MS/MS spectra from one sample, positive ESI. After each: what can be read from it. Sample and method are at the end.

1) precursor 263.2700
(104.993 45)|(132.139 1000) <C7H18NO+>|(146.154 20)
What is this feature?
Tentative composition C14H35N2O2+. RT = 24.8 min

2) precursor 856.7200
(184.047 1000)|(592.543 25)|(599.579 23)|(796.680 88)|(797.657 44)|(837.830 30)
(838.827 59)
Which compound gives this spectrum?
The ion is C50H99NO7P+. This scan alone may not settle the call. RT = 24.7 min

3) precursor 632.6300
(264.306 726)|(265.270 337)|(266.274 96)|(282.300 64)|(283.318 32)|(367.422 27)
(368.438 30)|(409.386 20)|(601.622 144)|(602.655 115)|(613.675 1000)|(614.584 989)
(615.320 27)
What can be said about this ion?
Reads as inorganic or metal-containing ion. This scan alone may not settle the call. RT = 24.4 min

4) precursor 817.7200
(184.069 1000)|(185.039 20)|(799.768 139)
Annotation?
Tentative composition C47H98N2O6P+. This scan alone may not settle the call. RT = 24.5 min

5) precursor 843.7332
(184.029 1000) <C8H9O3P+•>|(783.638 28)|(825.150 32)|(825.785 330)|(843.724 284) <precursor>
Identity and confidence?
Lipid SM 44:1;O2 (C49H99N2O6P, [M+H]+); chains and positions are not fixed. This scan alone may not settle the call. RT = 25.1 min

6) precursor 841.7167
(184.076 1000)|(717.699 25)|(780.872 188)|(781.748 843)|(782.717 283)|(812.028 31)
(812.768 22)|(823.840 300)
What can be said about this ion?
The ion is C49H98N2O6P+. This scan alone may not settle the call. RT = 24.3 min

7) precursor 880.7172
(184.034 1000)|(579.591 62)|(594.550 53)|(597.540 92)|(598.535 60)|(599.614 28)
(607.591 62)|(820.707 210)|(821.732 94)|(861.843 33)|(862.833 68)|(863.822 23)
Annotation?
Tentative composition C52H99NO7P+. This scan alone may not settle the call. RT = 24.8 min

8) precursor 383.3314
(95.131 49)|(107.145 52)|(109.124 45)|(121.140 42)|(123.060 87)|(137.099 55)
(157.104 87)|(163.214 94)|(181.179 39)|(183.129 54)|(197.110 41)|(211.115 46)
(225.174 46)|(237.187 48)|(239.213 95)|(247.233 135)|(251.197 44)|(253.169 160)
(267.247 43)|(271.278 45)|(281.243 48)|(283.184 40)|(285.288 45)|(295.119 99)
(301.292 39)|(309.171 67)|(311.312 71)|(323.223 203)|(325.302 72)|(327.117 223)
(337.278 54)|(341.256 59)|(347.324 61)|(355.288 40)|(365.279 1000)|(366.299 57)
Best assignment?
Tentative composition C27H43O+. This scan alone may not settle the call. RT = 25.0 min

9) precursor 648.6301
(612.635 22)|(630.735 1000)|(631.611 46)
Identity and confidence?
Tentative composition C42H82NO3+. Some main peaks are unassigned, so the spectrum may be mixed. RT = 24.4 min

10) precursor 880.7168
(184.041 1000) <C11H6NO2+>|(311.206 23)|(579.619 50)|(592.577 50)|(607.634 33)|(696.629 61) <C46H82NO3+>
(697.733 51)|(820.623 168)|(821.645 164) <C49H90O7P+>|(850.320 54)|(851.183 20)|(861.703 29)
(862.699 70)|(863.503 22)|(871.017 28)
Identity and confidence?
Probably PC O-44:4, C52H98NO7P, as [M+H]+. This scan alone may not settle the call. RT = 24.3 min

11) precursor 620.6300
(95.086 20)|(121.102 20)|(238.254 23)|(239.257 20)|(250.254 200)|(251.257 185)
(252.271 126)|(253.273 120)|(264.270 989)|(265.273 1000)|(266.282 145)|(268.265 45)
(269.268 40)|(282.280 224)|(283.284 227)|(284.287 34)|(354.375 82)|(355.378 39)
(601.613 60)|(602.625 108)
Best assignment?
Reads as inorganic or metal-containing ion. This scan alone may not settle the call. RT = 25.0 min

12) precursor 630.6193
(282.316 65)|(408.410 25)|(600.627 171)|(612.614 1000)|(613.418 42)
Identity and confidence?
Tentative composition C42H80NO2+. This scan alone may not settle the call. RT = 24.4 min

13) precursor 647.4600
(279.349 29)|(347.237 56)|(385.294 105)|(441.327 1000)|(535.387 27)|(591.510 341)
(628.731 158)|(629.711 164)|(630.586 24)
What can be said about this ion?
Likely formula C42H63O3P ([M+H]+, ion C42H64O3P+). Likely class: Benzene and substituted derivatives. This scan alone may not settle the call. RT = 24.7 min.
Ranked candidates for C42H63O3P [M+H]+: Irgafos 168, CC(C)(C)c1ccc(OP(Oc2ccc(C(C)(C)C)cc2C(C)(C)C)Oc2ccc(C(C)(C)C)cc2C(C)(C)C)c(C(C)(C)C)c1 39%; tris(3,5-ditert-butylphenyl) phosphite, CC(C)(C)c1cc(OP(Oc2cc(C(C)(C)C)cc(C(C)(C)C)c2)Oc2cc(C(C)(C)C)cc(C(C)(C)C)c2)cc(C(C)(C)C)c1 3%; something else 58%

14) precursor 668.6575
(95.086 40) <C7H11+>|(97.101 25)|(109.102 30)|(123.117 22)|(252.270 62) <C17H34N+>|(264.270 472) <C18H34N+>
(265.254 177) <C18H33O+>|(270.281 28)|(282.280 682) <C18H36NO+>|(283.264 964) <C18H35O2+>|(284.268 55)|(300.291 714) <C18H38NO2+>
(310.312 24)|(311.296 955) <C20H39O2+>|(312.299 84)|(318.301 261) <C18H40NO3+>|(368.390 221) <C24H50NO+>|(614.625 23)
(632.637 246) <C42H82NO2+>|(650.647 1000) <C42H84NO3+>|(651.654 65)
What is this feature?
Probably Cer 42:0;O3, C42H85NO4, as [M+H]+. RT = 24.8 min

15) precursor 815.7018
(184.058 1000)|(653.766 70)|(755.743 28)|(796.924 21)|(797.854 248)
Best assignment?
Tentative composition C47H96N2O6P+. Some main peaks are unassigned, so the spectrum may be mixed. RT = 24.7 min

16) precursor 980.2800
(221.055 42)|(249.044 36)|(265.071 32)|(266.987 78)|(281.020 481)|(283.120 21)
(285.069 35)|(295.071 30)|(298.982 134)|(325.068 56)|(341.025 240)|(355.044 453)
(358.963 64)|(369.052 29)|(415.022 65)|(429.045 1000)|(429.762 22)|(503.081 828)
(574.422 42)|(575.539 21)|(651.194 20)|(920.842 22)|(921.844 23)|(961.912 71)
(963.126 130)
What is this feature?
Reads as siloxane background ion. This scan alone may not settle the call. RT = 24.7 min

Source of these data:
Mass spectrometer: LTQ Velos ETD
Preparation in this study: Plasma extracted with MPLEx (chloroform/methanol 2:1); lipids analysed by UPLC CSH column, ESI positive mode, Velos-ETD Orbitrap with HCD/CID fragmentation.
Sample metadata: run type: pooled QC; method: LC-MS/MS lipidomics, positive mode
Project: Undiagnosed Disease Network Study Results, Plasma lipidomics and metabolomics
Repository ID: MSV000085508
